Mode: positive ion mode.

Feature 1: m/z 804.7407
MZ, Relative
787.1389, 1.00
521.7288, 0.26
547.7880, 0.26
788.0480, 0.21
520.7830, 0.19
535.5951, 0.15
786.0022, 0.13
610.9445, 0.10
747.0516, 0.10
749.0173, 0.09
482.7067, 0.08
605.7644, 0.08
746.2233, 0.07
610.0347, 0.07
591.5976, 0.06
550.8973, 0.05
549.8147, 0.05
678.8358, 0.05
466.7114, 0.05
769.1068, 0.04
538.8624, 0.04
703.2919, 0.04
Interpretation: Ion formula probably C51H98NO5+. This ion alone may not settle the call. Much of the strong signal is not assigned to this ion. RT = 4264 s

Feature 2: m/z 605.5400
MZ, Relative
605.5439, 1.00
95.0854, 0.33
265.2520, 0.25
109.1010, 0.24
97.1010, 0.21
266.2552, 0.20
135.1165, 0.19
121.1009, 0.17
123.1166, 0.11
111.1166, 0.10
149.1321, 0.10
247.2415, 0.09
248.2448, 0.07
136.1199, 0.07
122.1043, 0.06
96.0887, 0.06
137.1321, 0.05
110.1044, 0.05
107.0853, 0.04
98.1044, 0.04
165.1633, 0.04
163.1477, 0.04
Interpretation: Ion formula probably C39H71O4+. RT = 4293 s

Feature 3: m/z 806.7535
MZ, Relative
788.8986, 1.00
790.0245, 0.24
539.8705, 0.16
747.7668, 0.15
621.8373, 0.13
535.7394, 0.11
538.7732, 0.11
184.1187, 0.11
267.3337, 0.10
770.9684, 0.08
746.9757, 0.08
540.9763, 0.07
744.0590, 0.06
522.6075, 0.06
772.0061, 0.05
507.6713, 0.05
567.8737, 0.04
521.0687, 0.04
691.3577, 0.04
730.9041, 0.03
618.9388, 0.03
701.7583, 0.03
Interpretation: Ion formula probably C51H100NO5+. This scan alone may not settle the call. RT = 4277 s

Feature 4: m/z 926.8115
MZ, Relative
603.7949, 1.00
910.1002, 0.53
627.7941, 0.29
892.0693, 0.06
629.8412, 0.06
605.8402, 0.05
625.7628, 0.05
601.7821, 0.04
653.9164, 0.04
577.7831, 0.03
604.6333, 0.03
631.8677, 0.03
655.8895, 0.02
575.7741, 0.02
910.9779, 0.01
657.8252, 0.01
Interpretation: Ion formula probably C59H108NO6+. RT = 4284 s

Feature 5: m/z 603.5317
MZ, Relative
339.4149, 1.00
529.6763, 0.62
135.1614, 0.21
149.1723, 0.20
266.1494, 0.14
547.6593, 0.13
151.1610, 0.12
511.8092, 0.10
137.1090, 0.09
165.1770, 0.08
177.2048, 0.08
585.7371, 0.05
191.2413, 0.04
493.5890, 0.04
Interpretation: Composition C39H71O4+; not identified further. This scan alone may not settle the call. RT = 4293 s

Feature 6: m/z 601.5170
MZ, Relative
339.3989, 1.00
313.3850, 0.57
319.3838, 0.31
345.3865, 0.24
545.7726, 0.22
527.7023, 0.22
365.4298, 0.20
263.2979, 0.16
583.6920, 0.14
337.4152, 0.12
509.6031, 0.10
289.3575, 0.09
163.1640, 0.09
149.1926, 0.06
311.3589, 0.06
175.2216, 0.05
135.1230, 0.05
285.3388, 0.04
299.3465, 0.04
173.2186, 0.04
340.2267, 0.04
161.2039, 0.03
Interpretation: Composition C39H69O4+; not identified further. This scan alone may not settle the call. RT = 4271 s

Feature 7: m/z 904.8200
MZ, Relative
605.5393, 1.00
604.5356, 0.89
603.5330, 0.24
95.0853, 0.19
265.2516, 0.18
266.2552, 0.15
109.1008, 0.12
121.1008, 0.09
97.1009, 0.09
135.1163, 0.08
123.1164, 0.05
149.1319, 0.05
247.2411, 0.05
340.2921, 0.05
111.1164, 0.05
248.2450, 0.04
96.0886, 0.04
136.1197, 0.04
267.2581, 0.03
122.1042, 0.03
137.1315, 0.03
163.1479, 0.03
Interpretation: Ion formula probably C57H108NO6+. The selected precursor is its M+2 isotope peak. RT = 4282 s

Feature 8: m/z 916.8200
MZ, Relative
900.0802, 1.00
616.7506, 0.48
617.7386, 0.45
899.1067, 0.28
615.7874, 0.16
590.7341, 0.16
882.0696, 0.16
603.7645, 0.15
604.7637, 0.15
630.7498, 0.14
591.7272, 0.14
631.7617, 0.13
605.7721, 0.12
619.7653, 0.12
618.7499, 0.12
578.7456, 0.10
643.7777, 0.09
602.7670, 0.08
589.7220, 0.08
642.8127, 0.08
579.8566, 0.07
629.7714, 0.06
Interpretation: Ion formula probably C58H108NO6+. The selected precursor is its M+2 isotope peak. RT = 4283 s

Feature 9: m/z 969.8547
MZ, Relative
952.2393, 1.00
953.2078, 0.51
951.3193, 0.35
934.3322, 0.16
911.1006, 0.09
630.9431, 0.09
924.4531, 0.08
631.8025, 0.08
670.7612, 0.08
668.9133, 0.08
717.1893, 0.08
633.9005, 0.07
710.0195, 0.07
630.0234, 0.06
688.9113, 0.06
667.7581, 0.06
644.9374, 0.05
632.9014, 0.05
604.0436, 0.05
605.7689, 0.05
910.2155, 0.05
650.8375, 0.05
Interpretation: Ion formula probably C61H113N2O6+. This ion alone may not settle the call. Much of the strong signal is not assigned to this ion. RT = 4299 s

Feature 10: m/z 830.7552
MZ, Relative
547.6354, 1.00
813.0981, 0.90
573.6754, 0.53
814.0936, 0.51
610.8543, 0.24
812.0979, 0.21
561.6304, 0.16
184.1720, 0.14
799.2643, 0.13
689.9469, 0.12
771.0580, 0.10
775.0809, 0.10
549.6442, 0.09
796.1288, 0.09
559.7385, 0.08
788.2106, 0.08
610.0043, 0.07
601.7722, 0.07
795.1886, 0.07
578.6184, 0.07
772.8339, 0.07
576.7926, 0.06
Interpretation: Ion formula probably C53H100NO5+. This scan alone may not settle the call. RT = 4267 s

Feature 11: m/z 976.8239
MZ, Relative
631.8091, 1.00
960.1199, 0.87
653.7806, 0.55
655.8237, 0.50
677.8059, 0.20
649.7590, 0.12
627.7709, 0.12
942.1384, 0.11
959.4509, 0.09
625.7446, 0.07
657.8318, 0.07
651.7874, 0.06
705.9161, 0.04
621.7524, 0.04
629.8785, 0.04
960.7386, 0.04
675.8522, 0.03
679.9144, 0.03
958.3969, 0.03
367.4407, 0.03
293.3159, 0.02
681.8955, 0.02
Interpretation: Composition C63H110NO6+; not identified further. This scan alone may not settle the call. RT = 4280 s

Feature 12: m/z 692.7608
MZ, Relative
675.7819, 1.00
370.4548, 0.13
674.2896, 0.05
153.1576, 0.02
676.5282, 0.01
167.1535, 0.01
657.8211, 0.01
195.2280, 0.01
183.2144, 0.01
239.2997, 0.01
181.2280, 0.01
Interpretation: Likely inorganic or metal-containing ion. This scan alone may not settle the call. (p = 0.78). RT = 4297 s

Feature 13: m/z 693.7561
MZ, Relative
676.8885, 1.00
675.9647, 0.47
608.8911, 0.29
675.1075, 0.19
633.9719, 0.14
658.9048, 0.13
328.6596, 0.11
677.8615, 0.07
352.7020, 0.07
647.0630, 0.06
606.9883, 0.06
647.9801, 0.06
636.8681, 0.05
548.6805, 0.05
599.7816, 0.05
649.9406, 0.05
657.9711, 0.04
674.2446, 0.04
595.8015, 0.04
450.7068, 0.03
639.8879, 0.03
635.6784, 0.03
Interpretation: Likely inorganic or metal-containing ion. (p = 0.65). RT = 4271 s

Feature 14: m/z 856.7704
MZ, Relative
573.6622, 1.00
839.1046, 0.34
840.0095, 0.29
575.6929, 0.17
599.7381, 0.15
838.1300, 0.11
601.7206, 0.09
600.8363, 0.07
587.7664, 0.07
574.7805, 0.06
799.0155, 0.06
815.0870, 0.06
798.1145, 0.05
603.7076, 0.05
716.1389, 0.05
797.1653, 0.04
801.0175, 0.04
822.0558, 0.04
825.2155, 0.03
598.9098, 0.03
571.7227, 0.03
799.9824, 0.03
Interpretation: Ion formula probably C55H102NO5+. This scan alone may not settle the call. RT = 4273 s

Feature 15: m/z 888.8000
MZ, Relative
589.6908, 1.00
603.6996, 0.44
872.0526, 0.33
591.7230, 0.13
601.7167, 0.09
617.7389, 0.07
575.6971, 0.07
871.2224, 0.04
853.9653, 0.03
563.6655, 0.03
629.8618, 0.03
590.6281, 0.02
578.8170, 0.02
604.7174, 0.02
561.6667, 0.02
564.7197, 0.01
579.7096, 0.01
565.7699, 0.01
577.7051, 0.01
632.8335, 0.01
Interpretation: Ion formula probably C56H106NO6+. This scan alone may not settle the call. RT = 4264 s

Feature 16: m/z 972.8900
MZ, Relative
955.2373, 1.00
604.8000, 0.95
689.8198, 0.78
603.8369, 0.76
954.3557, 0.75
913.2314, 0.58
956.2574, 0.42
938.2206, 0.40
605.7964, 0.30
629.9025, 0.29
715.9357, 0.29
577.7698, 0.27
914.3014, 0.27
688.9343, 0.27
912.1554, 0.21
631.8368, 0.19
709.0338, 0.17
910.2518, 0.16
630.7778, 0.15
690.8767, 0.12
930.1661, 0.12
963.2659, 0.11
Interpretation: Ion formula probably C62H118NO6+. RT = 4296 s

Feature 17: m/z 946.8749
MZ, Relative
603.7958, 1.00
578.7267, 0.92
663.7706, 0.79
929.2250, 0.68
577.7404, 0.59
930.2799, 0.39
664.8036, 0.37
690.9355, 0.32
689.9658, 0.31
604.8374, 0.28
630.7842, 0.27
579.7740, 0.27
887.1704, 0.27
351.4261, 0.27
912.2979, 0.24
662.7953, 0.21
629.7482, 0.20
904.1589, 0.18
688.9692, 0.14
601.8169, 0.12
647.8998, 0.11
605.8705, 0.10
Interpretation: Ion formula probably C60H116NO6+. RT = 4286 s

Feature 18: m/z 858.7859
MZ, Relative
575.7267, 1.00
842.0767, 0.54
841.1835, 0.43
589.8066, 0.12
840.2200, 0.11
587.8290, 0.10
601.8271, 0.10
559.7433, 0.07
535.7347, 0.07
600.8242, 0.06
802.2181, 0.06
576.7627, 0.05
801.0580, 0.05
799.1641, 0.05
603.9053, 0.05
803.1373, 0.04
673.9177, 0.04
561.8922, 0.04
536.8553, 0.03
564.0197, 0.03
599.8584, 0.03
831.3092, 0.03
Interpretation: Ion formula probably C55H104NO5+. This scan alone may not settle the call. RT = 4302 s

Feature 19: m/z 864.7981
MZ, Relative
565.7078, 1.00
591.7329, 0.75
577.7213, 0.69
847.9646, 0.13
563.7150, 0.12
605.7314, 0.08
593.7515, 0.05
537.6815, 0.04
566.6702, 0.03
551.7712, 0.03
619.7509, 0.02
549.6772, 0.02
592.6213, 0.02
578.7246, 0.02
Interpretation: Ion formula probably C54H106NO6+. This scan alone may not settle the call. RT = 4301 s

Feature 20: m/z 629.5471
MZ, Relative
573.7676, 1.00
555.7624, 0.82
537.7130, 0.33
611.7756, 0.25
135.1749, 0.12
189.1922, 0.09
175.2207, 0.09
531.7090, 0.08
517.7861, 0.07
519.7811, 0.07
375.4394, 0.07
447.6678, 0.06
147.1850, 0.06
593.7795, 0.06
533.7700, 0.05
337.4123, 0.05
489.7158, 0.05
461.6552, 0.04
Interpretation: Likely inorganic or metal-containing ion. (p = 0.65). RT = 4300 s

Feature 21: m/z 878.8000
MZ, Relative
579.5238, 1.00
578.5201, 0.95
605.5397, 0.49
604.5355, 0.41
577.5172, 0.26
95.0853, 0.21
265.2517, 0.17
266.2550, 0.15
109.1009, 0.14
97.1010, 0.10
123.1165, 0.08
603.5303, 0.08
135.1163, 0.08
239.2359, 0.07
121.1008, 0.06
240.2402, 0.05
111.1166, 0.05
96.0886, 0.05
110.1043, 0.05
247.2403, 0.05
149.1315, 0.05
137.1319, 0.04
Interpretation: Ion formula probably C55H106NO6+. The selected precursor is its M+2 isotope peak. RT = 4282 s

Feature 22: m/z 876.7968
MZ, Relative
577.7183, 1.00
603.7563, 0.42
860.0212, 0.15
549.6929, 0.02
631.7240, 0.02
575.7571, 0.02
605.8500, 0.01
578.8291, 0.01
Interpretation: Ion formula probably C55H106NO6+. RT = 4282 s

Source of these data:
Sample origin: Homo sapiens
Instrument: LTQ Orbitrap Velos
Study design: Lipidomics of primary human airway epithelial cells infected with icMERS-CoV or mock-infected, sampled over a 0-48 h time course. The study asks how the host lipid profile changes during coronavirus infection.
Material: primary human airway epithelial cells
Treatment: icMERS-CoV infection
Method: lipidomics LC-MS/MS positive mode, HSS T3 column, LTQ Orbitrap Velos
Time: 36 h
Study: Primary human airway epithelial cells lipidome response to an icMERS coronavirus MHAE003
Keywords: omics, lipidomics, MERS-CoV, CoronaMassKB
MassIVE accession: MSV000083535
